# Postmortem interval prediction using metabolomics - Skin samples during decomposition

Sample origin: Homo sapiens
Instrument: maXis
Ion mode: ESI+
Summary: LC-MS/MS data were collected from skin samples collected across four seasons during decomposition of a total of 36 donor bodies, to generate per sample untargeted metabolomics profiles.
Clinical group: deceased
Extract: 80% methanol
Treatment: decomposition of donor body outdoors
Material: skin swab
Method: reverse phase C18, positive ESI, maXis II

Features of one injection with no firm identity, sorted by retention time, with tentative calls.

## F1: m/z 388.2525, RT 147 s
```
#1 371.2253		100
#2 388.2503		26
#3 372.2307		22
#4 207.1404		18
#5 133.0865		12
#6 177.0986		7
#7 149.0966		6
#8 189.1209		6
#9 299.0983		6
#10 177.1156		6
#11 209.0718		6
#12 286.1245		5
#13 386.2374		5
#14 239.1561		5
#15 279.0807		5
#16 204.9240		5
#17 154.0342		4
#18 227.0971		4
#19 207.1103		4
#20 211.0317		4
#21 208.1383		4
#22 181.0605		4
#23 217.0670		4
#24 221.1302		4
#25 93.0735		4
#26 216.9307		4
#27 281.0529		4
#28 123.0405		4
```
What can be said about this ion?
[M+NH4]+ of C16H34O9, probably Octaethylene glycol, OCCOCCOCCOCCOCCOCCOCCOCCO. Likely class: Organooxygen compounds. A better scan would help confirm this. (p = 0.82).
Assigned peaks: 133.0865 = C6H13O3+ (*CCOCCOCCO); 149.0966 = C10H13O+; 154.0342 = C3H8NO6+; 207.1404 = C13H19O2+; 371.2253 = C16H35O9+; 388.2503 = precursor
Structure candidates for C16H34O9 [M+NH4]+, most likely first: Octaethylene glycol, OCCOCCOCCOCCOCCOCCOCCOCCO 82%; none of these 18%

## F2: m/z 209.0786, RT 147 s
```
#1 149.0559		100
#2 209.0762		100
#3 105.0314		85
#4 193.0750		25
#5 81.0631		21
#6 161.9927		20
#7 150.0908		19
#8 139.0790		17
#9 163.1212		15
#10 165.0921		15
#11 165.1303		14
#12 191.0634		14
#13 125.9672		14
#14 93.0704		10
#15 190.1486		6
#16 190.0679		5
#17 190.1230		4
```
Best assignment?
Ion formula probably C9H14NaO4+. A better scan would help confirm this. (p = 0.70).
Assigned peaks: 93.0704 = C7H9+; 105.0314 = C5H6NaO+; 149.0559 = C7H10NaO2+; 209.0762 = precursor

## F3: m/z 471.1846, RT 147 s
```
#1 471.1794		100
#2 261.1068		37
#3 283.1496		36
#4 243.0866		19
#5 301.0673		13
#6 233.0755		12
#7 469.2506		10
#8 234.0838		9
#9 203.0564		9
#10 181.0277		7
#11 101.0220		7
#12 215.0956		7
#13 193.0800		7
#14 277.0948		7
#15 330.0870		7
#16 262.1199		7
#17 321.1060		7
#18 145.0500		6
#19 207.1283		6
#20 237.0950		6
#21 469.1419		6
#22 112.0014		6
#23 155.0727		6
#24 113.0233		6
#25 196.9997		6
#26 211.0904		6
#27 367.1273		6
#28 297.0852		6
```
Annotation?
Ion formula probably C20H32NaO11+. The call may need more than this one scan.

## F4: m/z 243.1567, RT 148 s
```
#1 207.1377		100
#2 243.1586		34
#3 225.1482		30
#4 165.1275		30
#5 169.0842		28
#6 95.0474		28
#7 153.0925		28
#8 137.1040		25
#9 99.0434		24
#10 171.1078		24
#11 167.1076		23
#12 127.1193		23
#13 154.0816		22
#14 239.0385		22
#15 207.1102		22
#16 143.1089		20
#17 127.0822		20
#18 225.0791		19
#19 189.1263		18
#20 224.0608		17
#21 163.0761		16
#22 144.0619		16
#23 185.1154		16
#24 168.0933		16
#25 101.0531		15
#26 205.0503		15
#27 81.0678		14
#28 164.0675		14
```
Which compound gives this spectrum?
Ion formula probably C13H23O4+. A better scan would help confirm this.

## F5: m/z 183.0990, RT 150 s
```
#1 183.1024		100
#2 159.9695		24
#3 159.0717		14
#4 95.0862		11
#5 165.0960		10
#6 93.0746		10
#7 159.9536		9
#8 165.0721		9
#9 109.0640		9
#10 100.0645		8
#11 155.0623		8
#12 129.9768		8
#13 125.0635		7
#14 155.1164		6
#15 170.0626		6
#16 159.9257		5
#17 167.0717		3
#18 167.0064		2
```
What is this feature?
Ion formula probably C10H15O3+. A better scan would help confirm this.

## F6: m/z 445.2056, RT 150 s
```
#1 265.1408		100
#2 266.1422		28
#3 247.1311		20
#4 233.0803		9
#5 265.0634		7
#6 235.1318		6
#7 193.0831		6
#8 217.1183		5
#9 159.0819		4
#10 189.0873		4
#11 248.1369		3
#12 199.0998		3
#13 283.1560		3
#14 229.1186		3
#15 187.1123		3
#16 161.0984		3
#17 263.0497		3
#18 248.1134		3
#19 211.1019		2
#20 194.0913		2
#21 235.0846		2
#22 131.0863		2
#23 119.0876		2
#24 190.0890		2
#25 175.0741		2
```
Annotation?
Ion C21H33O10+, likely [M+H]+ of C21H32O10; structure open. A better scan would help confirm this. (p = 0.87).
Assigned peaks: 159.0819 = C11H11O+; 233.0803 = C13H13O4+; 235.1318 = C14H19O3+; 247.1311 = C15H19O3+; 265.1408 = C15H21O4+
Structure candidates for C21H32O10 [M+H]+, most likely first: dihydrophaseic acid 4-O-glucoside, CC(C=CC1(O)C2(C)COC1(C)CC(OC1OC(CO)C(O)C(O)C1O)C2)=CC(=O)O 35%; none of these 65%

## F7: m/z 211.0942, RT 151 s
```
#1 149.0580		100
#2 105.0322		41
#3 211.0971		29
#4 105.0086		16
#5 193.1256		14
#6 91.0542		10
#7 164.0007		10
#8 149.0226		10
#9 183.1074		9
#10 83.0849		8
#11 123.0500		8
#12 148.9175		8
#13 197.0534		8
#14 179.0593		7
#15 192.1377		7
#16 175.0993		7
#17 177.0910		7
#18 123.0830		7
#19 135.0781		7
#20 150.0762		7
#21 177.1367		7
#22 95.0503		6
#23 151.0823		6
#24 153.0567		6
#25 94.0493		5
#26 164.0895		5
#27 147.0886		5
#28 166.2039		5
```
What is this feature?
Ion formula probably C11H15O4+. A better scan would help confirm this. Much of the strong signal is not assigned to this ion.

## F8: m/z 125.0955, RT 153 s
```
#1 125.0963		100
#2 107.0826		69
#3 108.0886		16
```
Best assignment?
Composition C8H13O+; not identified further. A better scan would help confirm this.

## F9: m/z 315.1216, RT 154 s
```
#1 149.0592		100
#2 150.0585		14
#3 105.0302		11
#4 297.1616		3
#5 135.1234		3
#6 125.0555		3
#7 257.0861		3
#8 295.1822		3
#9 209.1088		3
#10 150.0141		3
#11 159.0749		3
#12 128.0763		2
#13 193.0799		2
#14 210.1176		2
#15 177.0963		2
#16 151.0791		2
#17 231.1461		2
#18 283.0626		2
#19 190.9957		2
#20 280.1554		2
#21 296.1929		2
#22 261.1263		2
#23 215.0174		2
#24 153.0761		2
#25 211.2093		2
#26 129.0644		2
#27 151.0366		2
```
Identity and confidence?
Tentatively Diethylene glycol dibenzoate, O=C(OCCOCCOC(=O)c1ccccc1)c1ccccc1 (C18H18O5, [M+H]+). A better scan would help confirm this. (p = 0.62).
Assigned peaks: 149.0592 = C9H9O2+
Structure candidates for C18H18O5 [M+H]+, most likely first: Diethylene glycol dibenzoate, O=C(OCCOCCOC(=O)c1ccccc1)c1ccccc1 62%; none of these 38%

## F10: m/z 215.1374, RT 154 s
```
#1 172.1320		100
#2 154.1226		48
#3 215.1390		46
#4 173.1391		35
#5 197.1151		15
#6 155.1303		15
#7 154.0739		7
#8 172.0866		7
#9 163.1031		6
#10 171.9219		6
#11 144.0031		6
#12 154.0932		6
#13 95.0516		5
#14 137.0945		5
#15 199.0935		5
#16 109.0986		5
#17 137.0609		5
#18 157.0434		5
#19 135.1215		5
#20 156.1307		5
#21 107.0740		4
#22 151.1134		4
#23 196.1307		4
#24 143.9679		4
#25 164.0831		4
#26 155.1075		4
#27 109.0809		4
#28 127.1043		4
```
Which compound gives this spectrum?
Ion C10H19N2O3+, likely [M+H]+ of C10H18N2O3; structure open. A better scan would help confirm this. (p = 0.93).
Assigned peaks: 137.0609 = C8H9O2+; 137.0945 = C9H13O+; 154.1226 = C9H16NO+; 155.1075 = C9H15O2+; 172.1320 = C9H18NO2+; 215.1390 = precursor
Structure candidates for C10H18N2O3 [M+H]+, most likely first: Dethiobiotin, CC1NC(=O)NC1CCCCCC(=O)O 35%; 2-[1-[(carbamoylamino)methyl]cyclohexyl]acetic acid, NC(=O)NCC1(CC(=O)O)CCCCC1 14%; none of these 51%

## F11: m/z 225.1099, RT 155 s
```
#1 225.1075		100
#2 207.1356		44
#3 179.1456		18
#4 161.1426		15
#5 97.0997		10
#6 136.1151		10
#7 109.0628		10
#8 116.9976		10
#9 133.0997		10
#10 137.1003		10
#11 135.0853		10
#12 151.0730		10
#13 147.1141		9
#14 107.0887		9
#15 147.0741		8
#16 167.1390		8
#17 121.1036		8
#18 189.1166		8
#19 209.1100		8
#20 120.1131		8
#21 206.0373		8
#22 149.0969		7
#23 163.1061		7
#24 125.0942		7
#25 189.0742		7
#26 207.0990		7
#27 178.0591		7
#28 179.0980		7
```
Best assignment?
Neutral losses: H2O to 207.0990. By mass alone: 120.1131 C4H14N3O+, 97.0997 C7H13+.

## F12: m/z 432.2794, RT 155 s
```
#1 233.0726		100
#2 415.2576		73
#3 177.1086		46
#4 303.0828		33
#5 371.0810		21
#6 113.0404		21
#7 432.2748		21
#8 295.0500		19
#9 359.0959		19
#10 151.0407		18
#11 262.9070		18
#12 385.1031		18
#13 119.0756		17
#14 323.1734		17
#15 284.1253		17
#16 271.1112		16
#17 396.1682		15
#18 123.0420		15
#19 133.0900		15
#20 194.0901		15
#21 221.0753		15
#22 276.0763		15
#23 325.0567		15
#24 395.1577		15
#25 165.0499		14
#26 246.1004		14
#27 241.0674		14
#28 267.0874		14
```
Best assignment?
Composition C18H42NO10+; not identified further. A better scan would help confirm this. Much of the strong signal is not assigned to this ion.

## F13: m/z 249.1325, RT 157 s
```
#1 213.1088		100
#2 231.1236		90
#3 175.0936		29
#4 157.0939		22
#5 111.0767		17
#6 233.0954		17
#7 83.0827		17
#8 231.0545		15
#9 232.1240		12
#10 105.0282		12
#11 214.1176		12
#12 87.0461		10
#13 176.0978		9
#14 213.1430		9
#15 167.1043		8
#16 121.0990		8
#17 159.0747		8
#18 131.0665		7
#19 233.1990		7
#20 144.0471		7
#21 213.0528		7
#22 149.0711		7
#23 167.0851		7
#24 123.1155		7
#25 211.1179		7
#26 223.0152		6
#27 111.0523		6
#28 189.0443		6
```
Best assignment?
Ion formula probably C11H21O6+. Another ion of the same compound would help confirm this.

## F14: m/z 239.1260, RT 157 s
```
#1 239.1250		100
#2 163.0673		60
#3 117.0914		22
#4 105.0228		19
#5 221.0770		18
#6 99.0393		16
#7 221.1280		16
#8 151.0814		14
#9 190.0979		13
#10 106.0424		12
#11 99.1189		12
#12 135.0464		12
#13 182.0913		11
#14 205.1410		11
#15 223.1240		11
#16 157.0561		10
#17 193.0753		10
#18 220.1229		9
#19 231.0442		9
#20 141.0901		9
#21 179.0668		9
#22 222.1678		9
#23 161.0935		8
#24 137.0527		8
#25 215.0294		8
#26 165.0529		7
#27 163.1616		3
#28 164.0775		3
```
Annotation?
Ion formula probably C13H19O4+. A better scan would help confirm this.

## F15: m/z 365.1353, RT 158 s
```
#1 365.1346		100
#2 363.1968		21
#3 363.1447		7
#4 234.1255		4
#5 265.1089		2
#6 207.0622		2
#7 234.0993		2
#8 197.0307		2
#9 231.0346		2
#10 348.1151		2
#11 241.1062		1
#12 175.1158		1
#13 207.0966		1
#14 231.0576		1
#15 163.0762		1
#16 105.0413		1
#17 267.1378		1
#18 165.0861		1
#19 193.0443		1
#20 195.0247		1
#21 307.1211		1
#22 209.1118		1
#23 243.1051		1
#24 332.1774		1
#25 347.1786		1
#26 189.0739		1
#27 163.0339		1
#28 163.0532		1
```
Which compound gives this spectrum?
Composition C20H22NaO5+; not identified further. Another ion of the same compound would help confirm this.

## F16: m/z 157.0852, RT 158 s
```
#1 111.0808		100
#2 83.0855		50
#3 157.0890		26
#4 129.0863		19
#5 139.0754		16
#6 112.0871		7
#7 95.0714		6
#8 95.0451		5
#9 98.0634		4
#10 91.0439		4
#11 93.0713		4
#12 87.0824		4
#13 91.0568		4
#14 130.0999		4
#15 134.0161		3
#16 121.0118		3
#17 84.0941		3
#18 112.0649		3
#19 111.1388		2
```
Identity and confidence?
Ion C8H13O3+, likely [M+H]+ of C8H12O3; structure open. A better scan would help confirm this. (p = 0.71).
Assigned peaks: 83.0855 = C6H11+; 93.0713 = C7H9+; 111.0808 = C7H11O+; 139.0754 = C8H11O2+

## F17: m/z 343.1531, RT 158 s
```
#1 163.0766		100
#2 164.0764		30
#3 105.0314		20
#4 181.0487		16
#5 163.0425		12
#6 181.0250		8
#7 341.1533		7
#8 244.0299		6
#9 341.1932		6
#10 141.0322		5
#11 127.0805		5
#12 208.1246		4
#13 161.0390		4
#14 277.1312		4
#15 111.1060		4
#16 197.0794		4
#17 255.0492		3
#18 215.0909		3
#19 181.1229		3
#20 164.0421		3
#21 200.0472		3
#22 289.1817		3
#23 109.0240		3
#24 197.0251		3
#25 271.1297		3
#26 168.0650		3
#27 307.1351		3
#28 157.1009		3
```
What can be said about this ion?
Tentatively Di(propylene glycol) dibenzoate, CC(COCC(C)OC(=O)c1ccccc1)OC(=O)c1ccccc1 (C20H22O5, [M+H]+). (p = 0.60).
Assigned peaks: 163.0766 = C10H11O2+; 181.0487 = C9H9O4+
Structure candidates for C20H22O5 [M+H]+, most likely first: Di(propylene glycol) dibenzoate, CC(COCC(C)OC(=O)c1ccccc1)OC(=O)c1ccccc1 60%; 2-(2-benzoyloxypropoxy)propyl benzoate, CC(COC(=O)c1ccccc1)OCC(C)OC(=O)c1ccccc1 8%; 3-(3-benzoyloxypropoxy)propyl benzoate, O=C(OCCCOCCCOC(=O)c1ccccc1)c1ccccc1 5%; none of these 27%

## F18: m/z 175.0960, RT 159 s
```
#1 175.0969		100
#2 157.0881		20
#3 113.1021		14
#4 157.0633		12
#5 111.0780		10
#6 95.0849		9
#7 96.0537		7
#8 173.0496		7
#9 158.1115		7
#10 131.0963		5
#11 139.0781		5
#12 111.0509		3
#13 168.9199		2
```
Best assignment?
Composition C8H15O4+; not identified further. A better scan would help confirm this.

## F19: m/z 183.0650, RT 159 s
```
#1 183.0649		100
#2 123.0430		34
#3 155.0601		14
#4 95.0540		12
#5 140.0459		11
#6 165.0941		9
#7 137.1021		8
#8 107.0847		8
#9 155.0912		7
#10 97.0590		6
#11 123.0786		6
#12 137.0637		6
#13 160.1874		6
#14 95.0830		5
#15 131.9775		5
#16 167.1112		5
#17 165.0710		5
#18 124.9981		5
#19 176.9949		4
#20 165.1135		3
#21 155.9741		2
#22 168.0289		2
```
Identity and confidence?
Ion C9H11O4+, likely [M+H]+ of C9H10O4; structure open.
